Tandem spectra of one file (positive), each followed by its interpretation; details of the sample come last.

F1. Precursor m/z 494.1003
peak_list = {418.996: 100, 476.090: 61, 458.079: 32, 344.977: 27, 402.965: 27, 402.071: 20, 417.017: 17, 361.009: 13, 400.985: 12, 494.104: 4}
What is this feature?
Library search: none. Formula: undetermined. Precursor loses H2O to 476.090, 2 H2O to 458.079. RT 7.6 min.

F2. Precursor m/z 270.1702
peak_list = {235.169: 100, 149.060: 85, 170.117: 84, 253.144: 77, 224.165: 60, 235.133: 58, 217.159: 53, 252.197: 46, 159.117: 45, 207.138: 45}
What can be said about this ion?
Best ion formula, uncertain: C14H24NO4+. RT 7.6 min.
Peak assignments: m/z 159.117 C12H15+ | m/z 170.117 C9H16NO2+ | m/z 207.138 C13H19O2+ (loss of CH5NO2) | m/z 224.165 C13H22NO2+ (loss of CH2O2) | m/z 235.133 C14H19O3+ (loss of H2O + NH3) | m/z 253.144 C14H21O4+ (loss of NH3)

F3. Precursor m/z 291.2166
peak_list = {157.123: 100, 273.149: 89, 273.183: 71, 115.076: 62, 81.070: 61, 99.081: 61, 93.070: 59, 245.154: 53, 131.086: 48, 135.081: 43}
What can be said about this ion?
Best ion formula, uncertain: C15H31O5+. A better scan would help confirm this. RT 7.6 min.
Peak assignments: m/z 81.070 C6H9+ | m/z 93.070 C7H9+ | m/z 99.081 C6H11O+ | m/z 115.076 C6H11O2+ | m/z 131.086 C10H11+ | m/z 135.081 C9H11O+ | m/z 157.123 C9H17O2+

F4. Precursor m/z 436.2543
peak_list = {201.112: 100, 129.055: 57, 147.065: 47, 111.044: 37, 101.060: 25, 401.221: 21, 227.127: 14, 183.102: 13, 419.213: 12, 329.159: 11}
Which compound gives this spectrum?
[M+NH4]+ of C20H34O9; best candidate, uncertain: (AA-BD)2 linear, O=C(O)CCCCC(=O)OCCCCOC(=O)CCCCC(=O)OCCCCO. RT 7.6 min.
Chance of each structure for C20H34O9 [M+NH4]+: (AA-BD)2 linear, O=C(O)CCCCC(=O)OCCCCOC(=O)CCCCC(=O)OCCCCO, p=0.59 | not listed, p=0.41
Peak assignments: m/z 101.060 C5H9O2+ | m/z 111.044 C6H7O2+ | m/z 129.055 C6H9O3+ | m/z 147.065 C6H11O4+ | m/z 183.102 C10H15O3+ | m/z 201.112 C10H17O4+ | m/z 227.127 C12H19O4+

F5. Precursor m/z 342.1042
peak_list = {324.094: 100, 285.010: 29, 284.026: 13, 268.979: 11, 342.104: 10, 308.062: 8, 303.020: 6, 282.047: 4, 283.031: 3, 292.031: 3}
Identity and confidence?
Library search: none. Formula: undetermined. Precursor loses H2O to 324.094. RT 7.6 min.

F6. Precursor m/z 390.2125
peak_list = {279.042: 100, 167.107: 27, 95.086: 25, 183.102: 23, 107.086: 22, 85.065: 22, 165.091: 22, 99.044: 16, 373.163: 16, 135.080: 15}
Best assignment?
Likely formula C18H28O8 ([M+NH4]+, ion C18H32NO8+). A better scan would help confirm this. RT 7.7 min.
Peak assignments: m/z 85.065 C5H9O+ | m/z 95.086 C7H11+ | m/z 99.044 C5H7O2+ | m/z 107.086 C8H11+ | m/z 135.080 C9H11O+ | m/z 165.091 C10H13O2+ | m/z 167.107 C10H15O2+ | m/z 183.102 C10H15O3+

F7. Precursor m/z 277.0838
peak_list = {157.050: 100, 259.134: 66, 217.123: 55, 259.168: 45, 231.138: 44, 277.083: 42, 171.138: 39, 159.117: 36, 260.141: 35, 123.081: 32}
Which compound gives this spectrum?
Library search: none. Formula: undetermined. Small ions: 157.050 C7H9O4+, 123.081 C8H11O+. RT 7.7 min.

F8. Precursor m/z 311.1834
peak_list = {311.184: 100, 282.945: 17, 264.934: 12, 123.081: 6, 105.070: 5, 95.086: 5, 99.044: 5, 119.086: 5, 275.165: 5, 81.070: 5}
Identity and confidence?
Likely formula C15H28O5 ([M+Na]+, ion C15H28NaO5+). This ion alone may not settle the call. RT 7.7 min.
Peak assignments: m/z 81.070 C6H9+ | m/z 95.086 C7H11+ | m/z 99.044 C5H7O2+ | m/z 105.070 C8H9+ | m/z 119.086 C9H11+ | m/z 123.081 C8H11O+ | m/z 311.184 C15H28NaO5+ precursor

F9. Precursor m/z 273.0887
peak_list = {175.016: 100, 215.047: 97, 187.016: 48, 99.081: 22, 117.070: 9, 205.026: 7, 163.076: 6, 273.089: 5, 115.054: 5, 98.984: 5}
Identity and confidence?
Best ion formula, uncertain: C12H18O5P+. RT 7.7 min.
Peak assignments: m/z 98.984 H4O4P+ | m/z 99.081 C6H11O+ | m/z 115.054 C9H7+ | m/z 117.070 C9H9+ | m/z 163.076 C10H11O2+ | m/z 175.016 C6H8O4P+ (loss of C6H10O) | m/z 187.016 C7H8O4P+ (loss of C5H10O) | m/z 205.026 C7H10O5P+ (loss of C5H8) | m/z 215.047 C9H12O4P+ (loss of C3H6O) | m/z 273.089 C12H18O5P+ precursor

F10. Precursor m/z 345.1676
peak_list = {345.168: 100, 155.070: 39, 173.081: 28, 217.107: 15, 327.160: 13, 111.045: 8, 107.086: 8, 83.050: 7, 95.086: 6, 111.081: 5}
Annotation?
Likely formula C18H26O5 ([M+Na]+, ion C18H26NaO5+). RT 7.7 min.
Peak assignments: m/z 83.050 C5H7O+ | m/z 95.086 C7H11+ | m/z 107.086 C8H11+ | m/z 111.045 C6H7O2+ | m/z 111.081 C7H11O+ | m/z 155.070 C8H11O3+ | m/z 173.081 C8H13O4+ | m/z 217.107 C10H17O5+ | m/z 345.168 C18H26NaO5+ precursor

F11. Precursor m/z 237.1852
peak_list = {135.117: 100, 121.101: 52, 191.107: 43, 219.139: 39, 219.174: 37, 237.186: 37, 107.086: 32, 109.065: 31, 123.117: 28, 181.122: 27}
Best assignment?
Likely formula C15H24O2 ([M+H]+, ion C15H25O2+). RT 7.7 min.
Peak assignments: m/z 107.086 C8H11+ | m/z 109.065 C7H9O+ | m/z 121.101 C9H13+ | m/z 123.117 C9H15+ | m/z 135.117 C10H15+ | m/z 181.122 C11H17O2+ (loss of C4H8) | m/z 219.174 C15H23O+ (loss of H2O) | m/z 237.186 C15H25O2+ precursor

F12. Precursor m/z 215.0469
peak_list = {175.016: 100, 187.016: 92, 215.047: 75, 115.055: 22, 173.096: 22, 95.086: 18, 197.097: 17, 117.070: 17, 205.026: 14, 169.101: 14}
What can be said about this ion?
Likely formula C9H11O4P ([M+H]+, ion C9H12O4P+). RT 7.7 min.
Peak assignments: m/z 95.086 C7H11+ | m/z 115.055 C9H7+ (loss of H5O4P) | m/z 117.070 C9H9+ (loss of H3PO4) | m/z 175.016 C6H8O4P+ (loss of C3H4) | m/z 187.016 C7H8O4P+ (loss of C2H4) | m/z 215.047 C9H12O4P+ precursor

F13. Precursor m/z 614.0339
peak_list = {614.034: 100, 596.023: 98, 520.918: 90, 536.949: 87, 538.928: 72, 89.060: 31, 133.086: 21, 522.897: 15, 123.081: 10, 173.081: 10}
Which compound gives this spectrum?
Likely inorganic or metal-containing ion. RT 7.8 min.

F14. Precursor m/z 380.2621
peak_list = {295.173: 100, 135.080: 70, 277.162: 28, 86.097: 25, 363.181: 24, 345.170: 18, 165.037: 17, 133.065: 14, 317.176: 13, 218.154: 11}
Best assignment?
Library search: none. Tentative formulas, best first: C22H38NO2S+ (score 0.37, explains 74%). Small ions: 135.080 C9H11O+, 86.097 C5H12N+. RT 7.8 min.

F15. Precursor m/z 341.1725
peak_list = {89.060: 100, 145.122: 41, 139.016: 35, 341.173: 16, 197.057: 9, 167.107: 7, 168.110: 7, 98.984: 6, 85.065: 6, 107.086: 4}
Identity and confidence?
Best ion formula, uncertain: C14H30O7P+. RT 7.8 min.
Peak assignments: m/z 85.065 C5H9O+ | m/z 89.060 C4H9O2+ | m/z 98.984 H4O4P+ | m/z 107.086 C8H11+ | m/z 139.016 C3H8O4P+ | m/z 145.122 C8H17O2+ | m/z 167.107 C10H15O2+ | m/z 197.057 C6H14O5P+ | m/z 341.173 C14H30O7P+ precursor

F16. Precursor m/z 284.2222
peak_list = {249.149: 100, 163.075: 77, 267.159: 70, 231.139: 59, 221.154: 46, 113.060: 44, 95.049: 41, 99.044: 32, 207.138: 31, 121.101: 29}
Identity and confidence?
Likely formula C16H26O3 ([M+NH4]+, ion C16H30NO3+). RT 7.8 min.
Peak assignments: m/z 95.049 C6H7O+ | m/z 99.044 C5H7O2+ | m/z 113.060 C6H9O2+ | m/z 121.101 C9H13+ | m/z 207.138 C13H19O2+ (loss of C3H11NO) | m/z 221.154 C14H21O2+ (loss of C2H9NO)

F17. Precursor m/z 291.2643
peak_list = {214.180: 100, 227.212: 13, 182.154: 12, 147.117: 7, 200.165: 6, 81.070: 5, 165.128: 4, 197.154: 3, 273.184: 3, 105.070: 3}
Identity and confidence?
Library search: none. Tentative formulas, best first: C15H35N2O3+ (score 0.13, explains 72%). RT 7.8 min.

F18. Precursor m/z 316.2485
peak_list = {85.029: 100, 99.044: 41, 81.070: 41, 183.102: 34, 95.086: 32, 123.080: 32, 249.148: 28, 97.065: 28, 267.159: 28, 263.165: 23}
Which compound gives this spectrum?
[M+NH4]+ of C17H30O4; a weak lead is 3-undec-10-enoyloxyhexanoic acid, C=CCCCCCCCCC(=O)OC(CCC)CC(=O)O or something close to it. RT 7.9 min.
Chance of each structure for C17H30O4 [M+NH4]+: 3-undec-10-enoyloxyhexanoic acid, C=CCCCCCCCCC(=O)OC(CCC)CC(=O)O, p=0.15 | not listed, p=0.85
Peak assignments: m/z 81.070 C6H9+ | m/z 85.029 C4H5O2+ | m/z 95.086 C7H11+ | m/z 97.065 C6H9O+ | m/z 99.044 C5H7O2+ | m/z 123.080 C8H11O+

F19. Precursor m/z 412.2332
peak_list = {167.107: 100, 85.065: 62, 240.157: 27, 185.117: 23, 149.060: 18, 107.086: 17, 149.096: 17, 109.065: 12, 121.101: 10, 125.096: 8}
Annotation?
Likely formula C21H30O7 ([M+NH4]+, ion C21H34NO7+). RT 7.9 min.
Peak assignments: m/z 85.065 C5H9O+ | m/z 107.086 C8H11+ | m/z 109.065 C7H9O+ | m/z 121.101 C9H13+ | m/z 125.096 C8H13O+ | m/z 149.060 C9H9O2+ | m/z 149.096 C10H13O+ | m/z 167.107 C10H15O2+ | m/z 185.117 C10H17O3+

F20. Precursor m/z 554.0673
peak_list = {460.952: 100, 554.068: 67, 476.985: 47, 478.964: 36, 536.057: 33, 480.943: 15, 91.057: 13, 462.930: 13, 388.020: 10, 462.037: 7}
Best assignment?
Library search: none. Formula: undetermined. Precursor loses H2O to 536.057. RT 7.9 min.

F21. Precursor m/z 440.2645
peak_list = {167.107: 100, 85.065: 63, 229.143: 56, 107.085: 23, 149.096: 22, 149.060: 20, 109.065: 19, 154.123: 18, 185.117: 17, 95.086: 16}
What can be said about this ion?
Likely formula C23H34O7 ([M+NH4]+, ion C23H38NO7+). RT 7.9 min.
Peak assignments: m/z 85.065 C5H9O+ | m/z 95.086 C7H11+ | m/z 107.085 C8H11+ | m/z 109.065 C7H9O+ | m/z 149.060 C9H9O2+ | m/z 149.096 C10H13O+ | m/z 154.123 C9H16NO+ | m/z 167.107 C10H15O2+ | m/z 185.117 C10H17O3+ | m/z 229.143 C12H21O4+

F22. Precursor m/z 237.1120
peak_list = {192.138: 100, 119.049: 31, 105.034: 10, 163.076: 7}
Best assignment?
Best ion formula, uncertain: C13H17O4+. Much of the strong signal is not assigned to this ion. RT 7.9 min.

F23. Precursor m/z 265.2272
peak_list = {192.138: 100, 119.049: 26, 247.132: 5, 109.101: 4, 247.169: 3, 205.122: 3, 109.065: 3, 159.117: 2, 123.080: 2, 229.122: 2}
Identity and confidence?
Best ion formula, uncertain: C16H29N2O+. The call may need more than this one scan. RT 8.0 min.
Peak assignments: m/z 119.049 C8H7O+ | m/z 192.138 C12H18NO+ (loss of C4H11N)

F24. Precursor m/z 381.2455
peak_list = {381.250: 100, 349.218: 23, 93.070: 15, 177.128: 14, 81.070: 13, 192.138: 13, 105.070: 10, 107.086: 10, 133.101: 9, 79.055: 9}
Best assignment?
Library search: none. Formula: undetermined. Precursor loses CH4O to 349.218. Small ions: 133.101 C10H13+, 107.086 C8H11+, 105.070 C8H9+, 93.070 C7H9+, 81.070 C6H9+, 79.055 C6H7+. RT 8.0 min.

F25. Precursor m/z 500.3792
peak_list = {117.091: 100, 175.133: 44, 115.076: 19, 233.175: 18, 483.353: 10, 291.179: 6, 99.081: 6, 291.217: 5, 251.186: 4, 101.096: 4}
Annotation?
[M+NH4]+ of C24H50O9, probably PPG (8), CC(O)COC(C)COC(C)COC(C)COC(C)COC(C)COC(C)COC(C)CO. Likely class: Organooxygen compounds. RT 8.0 min.
Chance of each structure for C24H50O9 [M+NH4]+: PPG (8), CC(O)COC(C)COC(C)COC(C)COC(C)COC(C)COC(C)COC(C)CO, p=0.77 | OCCCOCCCOCCCOCCCOCCCOCCCOCCCOCCCO, p=0.05 | CC(O)COC(C)COC(C)COC(C)COCC(C)OCC(C)OCC(C)OCC(C)O, p=0.04 | not listed, p=0.14
Peak assignments: m/z 99.081 C6H11O+ | m/z 101.096 C6H13O+ | m/z 115.076 C6H11O2+ | m/z 117.091 C6H13O2+ | m/z 175.133 C9H19O3+ | m/z 233.175 C12H25O4+ | m/z 251.186 C12H27O5+ | m/z 483.353 C24H51O9+ (loss of NH3)

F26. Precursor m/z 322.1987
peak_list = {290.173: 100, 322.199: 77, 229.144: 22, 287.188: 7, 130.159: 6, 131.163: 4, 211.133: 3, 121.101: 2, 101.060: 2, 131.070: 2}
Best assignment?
Best ion formula, uncertain: C16H29NNaO4+. RT 8.0 min.
Peak assignments: m/z 130.159 C8H20N+ | m/z 229.144 C12H21O4+ (loss of C4H8NNa) | m/z 290.173 C15H25NNaO3+ (loss of CH4O) | m/z 322.199 C16H29NNaO4+ precursor

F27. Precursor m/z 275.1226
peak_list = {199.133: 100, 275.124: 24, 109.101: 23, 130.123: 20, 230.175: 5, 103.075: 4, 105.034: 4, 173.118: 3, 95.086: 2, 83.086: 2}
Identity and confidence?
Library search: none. Formula: undetermined. Small ions: 130.123 C7H16NO+, 109.101 C8H13+. RT 8.0 min.

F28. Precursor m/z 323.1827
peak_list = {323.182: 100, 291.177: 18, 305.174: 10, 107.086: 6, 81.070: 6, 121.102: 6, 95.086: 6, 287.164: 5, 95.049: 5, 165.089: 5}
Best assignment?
Ion formula C16H28NaO5+; adduct and structure open. This ion alone may not settle the call. RT 8.0 min.
Peak assignments: m/z 81.070 C6H9+ | m/z 95.049 C6H7O+ | m/z 95.086 C7H11+ | m/z 107.086 C8H11+ | m/z 121.102 C9H13+ | m/z 165.089 C8H14NaO2+ | m/z 323.182 C16H28NaO5+ precursor

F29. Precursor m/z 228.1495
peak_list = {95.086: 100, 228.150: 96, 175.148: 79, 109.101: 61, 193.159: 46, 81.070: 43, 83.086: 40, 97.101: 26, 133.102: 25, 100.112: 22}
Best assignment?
Best ion formula, uncertain: C14H18N3+. RT 8.0 min.
Peak assignments: m/z 81.070 C6H9+ | m/z 83.086 C6H11+ | m/z 95.086 C7H11+ | m/z 97.101 C7H13+ | m/z 100.112 C6H14N+ | m/z 109.101 C8H13+ | m/z 133.102 C10H13+ (loss of C4H5N3) | m/z 228.150 C14H18N3+ precursor

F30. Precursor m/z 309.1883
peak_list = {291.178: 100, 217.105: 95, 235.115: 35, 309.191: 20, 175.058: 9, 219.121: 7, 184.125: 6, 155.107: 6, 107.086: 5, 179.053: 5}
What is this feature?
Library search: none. Tentative formulas, best first: C18H29O2S+ (score 0.14, explains 69%). Precursor loses H2O to 291.178. Small ions: 155.107 C9H15O2+, 107.086 C8H11+. RT 8.0 min.

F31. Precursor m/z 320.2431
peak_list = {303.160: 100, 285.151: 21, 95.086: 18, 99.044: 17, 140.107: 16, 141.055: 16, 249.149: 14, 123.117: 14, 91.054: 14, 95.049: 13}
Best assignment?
Best ion formula, uncertain: C16H34NO5+. This ion alone may not settle the call. RT 8.1 min.

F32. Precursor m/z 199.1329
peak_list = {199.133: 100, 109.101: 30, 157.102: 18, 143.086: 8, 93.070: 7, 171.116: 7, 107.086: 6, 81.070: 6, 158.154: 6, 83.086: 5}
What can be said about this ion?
Likely formula C11H18O3 ([M+H]+, ion C11H19O3+). RT 8.1 min.
Peak assignments: m/z 81.070 C6H9+ | m/z 83.086 C6H11+ | m/z 93.070 C7H9+ | m/z 107.086 C8H11+ (loss of C3H8O3) | m/z 109.101 C8H13+ (loss of C3H6O3) | m/z 199.133 C11H19O3+ precursor

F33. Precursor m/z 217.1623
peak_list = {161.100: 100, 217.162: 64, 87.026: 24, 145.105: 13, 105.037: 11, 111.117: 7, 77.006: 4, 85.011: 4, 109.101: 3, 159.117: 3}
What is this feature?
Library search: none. Tentative formulas, best first: C12H25OS+ (score 0.80, explains 79%). Top candidate: [M+H]+ of C12H24OS. Assuming C12H25OS+: assigned ions: 161.100 C8H17OS+, 145.105 C8H17S+, 111.117 C8H15+, 105.037 C4H9OS+, 87.026 C4H7S+. Precursor loses C4H8 to 161.100. RT 8.2 min.

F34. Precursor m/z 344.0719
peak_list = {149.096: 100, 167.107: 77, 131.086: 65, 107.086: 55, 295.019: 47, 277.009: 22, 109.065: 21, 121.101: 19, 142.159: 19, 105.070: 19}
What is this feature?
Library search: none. Tentative formulas, best first: C15H19ClNO4S+ (score 0.11, explains 95%). Small ions: 142.159 C9H20N+, 131.086 C10H11+, 121.101 C9H13+, 109.065 C7H9O+, 107.086 C8H11+, 105.070 C8H9+. RT 8.2 min.

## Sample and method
Source given for the study: environmental samples
Instrument: Q Exactive
Study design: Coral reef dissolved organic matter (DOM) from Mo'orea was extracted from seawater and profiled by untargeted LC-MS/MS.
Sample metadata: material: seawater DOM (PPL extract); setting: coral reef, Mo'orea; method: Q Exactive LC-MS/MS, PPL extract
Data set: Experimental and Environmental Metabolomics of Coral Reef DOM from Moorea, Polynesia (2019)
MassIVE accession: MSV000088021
